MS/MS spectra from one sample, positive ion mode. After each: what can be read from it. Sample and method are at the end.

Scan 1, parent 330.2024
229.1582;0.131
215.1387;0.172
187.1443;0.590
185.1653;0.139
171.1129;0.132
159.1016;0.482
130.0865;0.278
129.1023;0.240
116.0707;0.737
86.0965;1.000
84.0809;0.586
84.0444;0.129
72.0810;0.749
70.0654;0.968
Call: Fragments: 116.0707 C5H10NO2+, 86.0965 C5H12N+, 72.0810 C4H10N+, 70.0654 C4H8N+. Ion C15H28N3O5+, likely [M+H]+ of C15H27N3O5; structure open. Class: Carboxylic acids and derivatives. Retention time: 1.6 min.
Ranked candidates for C15H27N3O5 [M+H]+: Thr-Ile-Pro, CCC(C)C(NC(=O)C(N)C(C)O)C(=O)N1CCCC1C(=O)O (0.10) | Thr-Leu-Pro, CC(C)CC(NC(=O)C(N)C(C)O)C(=O)N1CCCC1C(=O)O (0.07) | not listed (0.83)

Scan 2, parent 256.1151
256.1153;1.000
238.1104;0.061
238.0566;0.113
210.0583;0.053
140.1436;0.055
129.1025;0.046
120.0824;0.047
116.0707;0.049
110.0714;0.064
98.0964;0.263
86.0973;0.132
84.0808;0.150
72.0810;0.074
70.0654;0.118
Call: Assigned ions: 98.0964 C6H12N+, 86.0973 C5H12N+, 84.0808 C5H10N+, 70.0654 C4H8N+. Ion C10H19NNaO5+, likely [M+Na]+ of C10H19NO5; structure open. Retention time: 1.6 min.
Ranked candidates for C10H19NO5 [M+Na]+: Hopantenic acid, CC(C)(CO)C(O)C(=O)NCCCC(=O)O (0.45) | not listed (0.55)

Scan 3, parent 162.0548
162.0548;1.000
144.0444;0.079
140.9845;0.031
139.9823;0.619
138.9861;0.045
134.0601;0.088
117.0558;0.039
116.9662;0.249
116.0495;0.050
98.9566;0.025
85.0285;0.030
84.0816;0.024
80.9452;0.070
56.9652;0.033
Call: The ion is C9H8NO2+. This scan alone may not settle the call. Retention time: 1.6 min.

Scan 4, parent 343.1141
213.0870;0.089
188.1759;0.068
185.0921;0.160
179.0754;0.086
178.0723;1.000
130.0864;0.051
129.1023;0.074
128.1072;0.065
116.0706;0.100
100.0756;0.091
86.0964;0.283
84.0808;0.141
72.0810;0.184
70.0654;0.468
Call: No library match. Ranked ion formulas (unconfirmed): C14H19N2O8+ (score 0.39, explains 83%); C15H23N2O3S2+ (score 0.14, explains 89%). Fragments with one fitting formula: 86.0964 C5H12N+, 72.0810 C4H10N+, 70.0654 C4H8N+. Possible markers: 86.0964 (leucine or isoleucine immonium), 70.0654 (proline immonium). Retention time: 1.6 min.

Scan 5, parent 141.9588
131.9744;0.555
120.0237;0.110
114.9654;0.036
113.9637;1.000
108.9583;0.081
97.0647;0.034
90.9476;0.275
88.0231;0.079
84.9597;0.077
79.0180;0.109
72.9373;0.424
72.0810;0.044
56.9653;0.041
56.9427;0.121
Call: Reads as inorganic or metal-containing ion. Retention time: 1.6 min.

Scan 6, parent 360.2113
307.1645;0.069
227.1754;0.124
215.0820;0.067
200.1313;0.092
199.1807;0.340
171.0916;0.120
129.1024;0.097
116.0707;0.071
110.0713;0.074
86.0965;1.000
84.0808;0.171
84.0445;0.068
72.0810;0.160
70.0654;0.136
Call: Assigned ions: 199.1807 C11H23N2O+, 86.0965 C5H12N+, 84.0808 C5H10N+. [M+H]+ of C16H29N3O6; a weak lead is Leu-Leu-Asp, CC(C)CC(N)C(=O)NC(CC(C)C)C(=O)NC(CC(=O)O)C(=O)O or something close to it. Retention time: 1.6 min.
Ranked candidates for C16H29N3O6 [M+H]+: Leu-Leu-Asp, CC(C)CC(N)C(=O)NC(CC(C)C)C(=O)NC(CC(=O)O)C(=O)O (0.30) | Leu-Ile-Asp, CCC(C)C(NC(=O)C(N)CC(C)C)C(=O)NC(CC(=O)O)C(=O)O (0.07) | Ile-Leu-Asp, CCC(C)C(N)C(=O)NC(CC(C)C)C(=O)NC(CC(=O)O)C(=O)O (0.05) | Ile-Ile-Asp, CCC(C)C(N)C(=O)NC(C(=O)NC(CC(=O)O)C(=O)O)C(C)CC (0.05) | not listed (0.53)

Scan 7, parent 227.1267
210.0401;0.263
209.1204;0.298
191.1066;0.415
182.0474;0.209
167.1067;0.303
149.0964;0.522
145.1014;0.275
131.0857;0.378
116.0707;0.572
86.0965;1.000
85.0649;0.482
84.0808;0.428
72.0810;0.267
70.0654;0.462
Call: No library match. Formula: undetermined. Neutral losses: 2 H2O to 191.1066, C2H4O2 to 167.1067. Fragments with one fitting formula: 86.0965 C5H12N+, 84.0808 C5H10N+, 70.0654 C4H8N+. Possible markers: 86.0965 (leucine or isoleucine immonium), 84.0808 (lysine or pipecolate immonium), 70.0654 (proline immonium). Retention time: 1.6 min.

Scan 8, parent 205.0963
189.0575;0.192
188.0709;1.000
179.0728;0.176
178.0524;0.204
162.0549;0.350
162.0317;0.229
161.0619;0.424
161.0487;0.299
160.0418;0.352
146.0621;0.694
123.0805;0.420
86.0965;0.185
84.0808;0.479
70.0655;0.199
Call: Fragment formulas: 188.0709 C11H10NO2+, 162.0549 C9H8NO2+, 123.0805 C8H11O+, 84.0808 C5H10N+, 70.0655 C4H8N+. The ion is C11H13N2O2+. Retention time: 1.6 min.

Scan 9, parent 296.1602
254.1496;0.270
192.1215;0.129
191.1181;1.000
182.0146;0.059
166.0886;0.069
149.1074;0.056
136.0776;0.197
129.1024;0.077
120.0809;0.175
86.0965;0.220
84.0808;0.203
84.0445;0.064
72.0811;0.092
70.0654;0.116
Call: Fragment formulas: 254.1496 C12H20N3O3+, 191.1181 C11H15N2O+, 120.0809 C8H10N+, 86.0965 C5H12N+, 84.0808 C5H10N+, 70.0654 C4H8N+. Ion C14H22N3O4+, likely [M+H]+ of C14H21N3O4; structure open. Retention time: 1.6 min.

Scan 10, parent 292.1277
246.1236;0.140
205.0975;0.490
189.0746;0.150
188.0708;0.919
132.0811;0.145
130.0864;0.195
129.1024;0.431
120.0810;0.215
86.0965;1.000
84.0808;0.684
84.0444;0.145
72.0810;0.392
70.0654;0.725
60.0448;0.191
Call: Fragment formulas: 205.0975 C11H13N2O2+, 188.0708 C11H10NO2+, 129.1024 C6H13N2O+, 86.0965 C5H12N+, 84.0808 C5H10N+, 70.0654 C4H8N+. Likely NC(CO)C(=O)NC(Cc1c[nH]c2ccccc12)C(=O)O or a close isomer (C14H17N3O4, [M+H]+). Class: Carboxylic acids and derivatives. Retention time: 1.7 min.
Ranked candidates for C14H17N3O4 [M+H]+: NC(CO)C(=O)NC(Cc1c[nH]c2ccccc12)C(=O)O (0.71) | not listed (0.29)

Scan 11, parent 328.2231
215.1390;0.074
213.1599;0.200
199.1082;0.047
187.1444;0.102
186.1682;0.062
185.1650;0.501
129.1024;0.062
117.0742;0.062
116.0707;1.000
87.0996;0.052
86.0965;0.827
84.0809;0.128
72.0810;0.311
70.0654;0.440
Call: Assigned ions: 116.0707 C5H10NO2+, 86.0965 C5H12N+. [M+H]+ of C16H29N3O4; a weak lead is Leu-Val-Pro, CC(C)CC(N)C(=O)NC(C(=O)N1CCCC1C(=O)O)C(C)C or something close to it. Class: Carboxylic acids and derivatives. Retention time: 1.7 min.
Ranked candidates for C16H29N3O4 [M+H]+: Ile-Val-Pro, CCC(C)C(N)C(=O)NC(C(=O)N1CCCC1C(=O)O)C(C)C (0.10) | Val-Ile-Pro, CCC(C)C(NC(=O)C(N)C(C)C)C(=O)N1CCCC1C(=O)O (0.08) | Leu-Val-Pro, CC(C)CC(N)C(=O)NC(C(=O)N1CCCC1C(=O)O)C(C)C (0.06) | Val-Leu-Pro, CC(C)CC(NC(=O)C(N)C(C)C)C(=O)N1CCCC1C(=O)O (0.04) | not listed (0.72)

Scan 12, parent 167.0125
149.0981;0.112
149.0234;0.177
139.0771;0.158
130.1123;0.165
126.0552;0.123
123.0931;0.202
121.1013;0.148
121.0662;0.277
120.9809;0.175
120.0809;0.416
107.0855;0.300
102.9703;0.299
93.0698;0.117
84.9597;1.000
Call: Reads as calcium adduct ion (CaC5H7N2O2+). This scan alone may not settle the call. Retention time: 1.7 min.

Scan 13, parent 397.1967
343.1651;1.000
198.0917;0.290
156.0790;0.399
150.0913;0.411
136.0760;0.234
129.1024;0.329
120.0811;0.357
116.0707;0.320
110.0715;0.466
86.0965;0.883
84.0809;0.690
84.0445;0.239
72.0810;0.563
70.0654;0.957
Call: Fragments: 343.1651 C19H23N2O4+, 150.0913 C9H12NO+, 86.0965 C5H12N+, 84.0809 C5H10N+, 72.0810 C4H10N+, 70.0654 C4H8N+. Ion C19H29N2O7+, likely [M+H]+ of C19H28N2O7; structure open. Retention time: 1.7 min.

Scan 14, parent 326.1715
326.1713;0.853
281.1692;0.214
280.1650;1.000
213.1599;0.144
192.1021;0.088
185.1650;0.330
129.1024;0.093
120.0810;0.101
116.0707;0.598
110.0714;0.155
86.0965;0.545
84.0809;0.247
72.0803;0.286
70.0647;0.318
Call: Fragments: 280.1650 C14H22N3O3+, 185.1650 C10H21N2O+, 116.0707 C5H10NO2+, 86.0965 C5H12N+. Ion C15H24N3O5+, likely [M+H]+ of C15H23N3O5; structure open. Retention time: 1.7 min.

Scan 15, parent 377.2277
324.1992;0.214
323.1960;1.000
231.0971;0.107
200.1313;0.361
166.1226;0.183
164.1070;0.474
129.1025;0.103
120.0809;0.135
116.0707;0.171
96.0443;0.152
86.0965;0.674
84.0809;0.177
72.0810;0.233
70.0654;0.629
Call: Main product ions: 323.1960 C17H27N2O4+, 164.1070 C10H14NO+, 86.0965 C5H12N+, 70.0654 C4H8N+. Ion C17H33N2O7+, likely [M+H]+ of C17H32N2O7; structure open. Retention time: 1.8 min.

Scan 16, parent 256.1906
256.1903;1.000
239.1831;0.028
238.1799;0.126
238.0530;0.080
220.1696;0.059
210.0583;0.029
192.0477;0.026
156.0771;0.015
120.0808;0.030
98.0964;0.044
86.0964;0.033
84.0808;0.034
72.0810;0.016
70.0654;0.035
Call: Ion C14H26NO3+, likely [M+H]+ of C14H25NO3; structure open. Retention time: 1.8 min.

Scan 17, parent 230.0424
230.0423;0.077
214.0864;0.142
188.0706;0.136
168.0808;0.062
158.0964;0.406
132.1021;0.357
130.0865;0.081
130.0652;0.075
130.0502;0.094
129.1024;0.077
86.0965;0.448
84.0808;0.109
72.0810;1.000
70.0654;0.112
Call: The ion is C10H9NNaO4+. This ion alone may not settle the call. Much of the strong signal is not assigned to this ion. Retention time: 1.8 min.

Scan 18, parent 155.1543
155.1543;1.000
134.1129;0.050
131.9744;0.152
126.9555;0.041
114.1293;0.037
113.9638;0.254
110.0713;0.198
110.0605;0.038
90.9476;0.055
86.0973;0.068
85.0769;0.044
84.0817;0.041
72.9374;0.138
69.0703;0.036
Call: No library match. Formula: undetermined. Fragments with one fitting formula: 86.0973 C5H12N+, 85.0769 C4H9N2+, 84.0817 C5H10N+. Possible markers: 86.0973 (leucine or isoleucine immonium), 84.0817 (lysine or pipecolate immonium). Retention time: 1.8 min.

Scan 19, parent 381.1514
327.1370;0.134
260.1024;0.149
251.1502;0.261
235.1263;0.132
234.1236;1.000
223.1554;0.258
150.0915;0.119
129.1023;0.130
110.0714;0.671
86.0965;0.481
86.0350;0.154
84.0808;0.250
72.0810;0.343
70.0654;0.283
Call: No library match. Formula: undetermined. Fragments with one fitting formula: 86.0965 C5H12N+, 72.0810 C4H10N+, 70.0654 C4H8N+. Possible markers: 86.0965 (leucine or isoleucine immonium), 70.0654 (proline immonium). Retention time: 1.8 min.

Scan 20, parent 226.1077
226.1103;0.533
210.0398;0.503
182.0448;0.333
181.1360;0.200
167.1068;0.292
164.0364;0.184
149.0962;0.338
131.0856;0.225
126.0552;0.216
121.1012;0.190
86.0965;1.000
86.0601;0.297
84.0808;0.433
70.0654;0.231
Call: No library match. Formula: undetermined. Fragments with one fitting formula: 86.0965 C5H12N+, 86.0601 C4H8NO+, 84.0808 C5H10N+. Possible markers: 86.0965 (leucine or isoleucine immonium), 84.0808 (lysine or pipecolate immonium). Retention time: 1.8 min.

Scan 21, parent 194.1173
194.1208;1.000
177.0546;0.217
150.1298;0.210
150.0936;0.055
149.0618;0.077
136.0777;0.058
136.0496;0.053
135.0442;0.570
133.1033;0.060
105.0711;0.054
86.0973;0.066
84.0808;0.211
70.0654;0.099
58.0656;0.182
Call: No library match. Formula: undetermined. Neutral losses: C3H9N to 135.0442. Fragments with one fitting formula: 84.0808 C5H10N+, 70.0654 C4H8N+, 58.0656 C3H8N+. Possible markers: 84.0808 (lysine or pipecolate immonium), 70.0654 (proline immonium). Retention time: 1.8 min.

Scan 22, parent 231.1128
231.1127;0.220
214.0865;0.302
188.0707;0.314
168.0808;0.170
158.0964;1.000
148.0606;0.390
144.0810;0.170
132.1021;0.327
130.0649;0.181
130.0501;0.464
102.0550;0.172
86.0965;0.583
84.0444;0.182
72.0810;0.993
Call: Fragment formulas: 188.0707 C11H10NO2+, 158.0964 C11H12N+, 72.0810 C4H10N+. Likely Tetrahydroharman-3-carboxylic acid, CC1NC(C(=O)O)Cc2c1[nH]c1ccccc21 (C13H14N2O2, [M+H]+). Class: Harmala alkaloids. Retention time: 1.8 min.
Ranked candidates for C13H14N2O2 [M+H]+: Tetrahydroharman-3-carboxylic acid, CC1NC(C(=O)O)Cc2c1[nH]c1ccccc21 (0.87) | not listed (0.13)

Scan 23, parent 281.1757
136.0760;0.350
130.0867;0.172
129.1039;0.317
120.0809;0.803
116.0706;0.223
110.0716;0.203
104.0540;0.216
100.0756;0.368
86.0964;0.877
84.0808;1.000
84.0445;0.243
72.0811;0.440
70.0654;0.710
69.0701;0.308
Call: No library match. Ranked ion formulas (unconfirmed): C17H21N4+ (score 0.44, explains 57%). Fragments with one fitting formula: 120.0809 C8H10N+, 86.0964 C5H12N+, 84.0808 C5H10N+. Possible markers: 120.0809 (phenylalanine immonium), 86.0964 (leucine or isoleucine immonium), 84.0808 (lysine or pipecolate immonium). Retention time: 1.8 min.

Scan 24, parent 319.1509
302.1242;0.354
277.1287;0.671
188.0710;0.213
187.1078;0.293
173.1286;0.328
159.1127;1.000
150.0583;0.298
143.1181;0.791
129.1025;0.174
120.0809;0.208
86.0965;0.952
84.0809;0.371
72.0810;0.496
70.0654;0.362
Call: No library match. Ranked ion formulas (unconfirmed): C13H23N2O7+ (score 0.70, explains 88%). Neutral losses: NH3 to 302.1242, C5H8O4 to 187.1078, C6H8O6 to 143.1181. Fragments with one fitting formula: 86.0965 C5H12N+, 84.0809 C5H10N+, 72.0810 C4H10N+. Possible markers: 86.0965 (leucine or isoleucine immonium), 84.0809 (lysine or pipecolate immonium). Retention time: 1.8 min.

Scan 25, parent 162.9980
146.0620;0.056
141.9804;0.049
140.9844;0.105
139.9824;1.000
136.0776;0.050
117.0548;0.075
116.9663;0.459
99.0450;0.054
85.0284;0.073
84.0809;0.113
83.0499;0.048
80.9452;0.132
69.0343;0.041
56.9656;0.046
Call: Reads as inorganic or metal-containing ion. Retention time: 1.8 min.

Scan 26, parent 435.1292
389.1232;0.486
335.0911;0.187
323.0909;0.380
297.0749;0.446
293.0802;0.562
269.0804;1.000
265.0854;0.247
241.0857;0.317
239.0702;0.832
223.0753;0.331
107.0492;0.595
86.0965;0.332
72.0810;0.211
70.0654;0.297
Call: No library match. Ranked ion formulas (unconfirmed): C22H19N4O6+ (score 0.17, explains 97%). Neutral losses: CH2O2 to 389.1232. Fragments with one fitting formula: 86.0965 C5H12N+, 72.0810 C4H10N+, 70.0654 C4H8N+. Possible markers: 86.0965 (leucine or isoleucine immonium), 70.0654 (proline immonium). Retention time: 1.8 min.

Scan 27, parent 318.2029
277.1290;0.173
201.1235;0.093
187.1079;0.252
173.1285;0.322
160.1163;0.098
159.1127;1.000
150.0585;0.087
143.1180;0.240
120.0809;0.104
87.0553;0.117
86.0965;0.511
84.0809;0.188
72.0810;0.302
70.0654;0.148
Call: Assigned ions: 173.1285 C8H17N2O2+, 159.1127 C7H15N2O2+, 86.0965 C5H12N+, 72.0810 C4H10N+. [M+H]+ of C14H27N3O5; a weak lead is Ser-Val-Leu, CC(C)CC(NC(=O)C(NC(=O)C(N)CO)C(C)C)C(=O)O or something close to it. Class: Carboxylic acids and derivatives. Retention time: 1.8 min.
Ranked candidates for C14H27N3O5 [M+H]+: Ser-Val-Ile, CCC(C)C(NC(=O)C(NC(=O)C(N)CO)C(C)C)C(=O)O (0.20) | Ser-Val-Leu, CC(C)CC(NC(=O)C(NC(=O)C(N)CO)C(C)C)C(=O)O (0.15) | Ser-Leu-Val, CC(C)CC(NC(=O)C(N)CO)C(=O)NC(C(=O)O)C(C)C (0.07) | not listed (0.58)

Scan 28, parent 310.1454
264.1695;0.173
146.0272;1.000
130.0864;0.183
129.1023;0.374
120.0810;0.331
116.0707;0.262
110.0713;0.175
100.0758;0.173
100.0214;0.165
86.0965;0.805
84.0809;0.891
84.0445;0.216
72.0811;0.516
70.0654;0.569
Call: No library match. Formula: undetermined. Fragments with one fitting formula: 86.0965 C5H12N+, 84.0809 C5H10N+, 70.0654 C4H8N+. Possible markers: 86.0965 (leucine or isoleucine immonium), 84.0809 (lysine or pipecolate immonium), 70.0654 (proline immonium). Retention time: 1.8 min.

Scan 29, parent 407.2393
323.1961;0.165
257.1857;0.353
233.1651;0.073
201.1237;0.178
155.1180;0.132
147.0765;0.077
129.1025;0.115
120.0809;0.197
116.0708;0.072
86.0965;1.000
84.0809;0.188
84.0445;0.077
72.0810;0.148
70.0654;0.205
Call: Ion formula probably C19H31N6O4+. This ion alone may not settle the call. Retention time: 1.8 min.

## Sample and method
Organism or sample type: Mus musculus
Mass spectrometer: Q-Exactive
Preparation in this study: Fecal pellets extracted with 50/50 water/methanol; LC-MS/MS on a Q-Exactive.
Run details: setting: On counter; time: collection 1; cage: 8; material: feces; latitude and longitude as deposited: 32.84 N, 117.26 W; dose: 6 weeks; treatment: room air control; genotype: LDLR knockout; medium: high-fat diet; extract: 50/50 water/methanol
Study: Mouse Fecal Metabolites
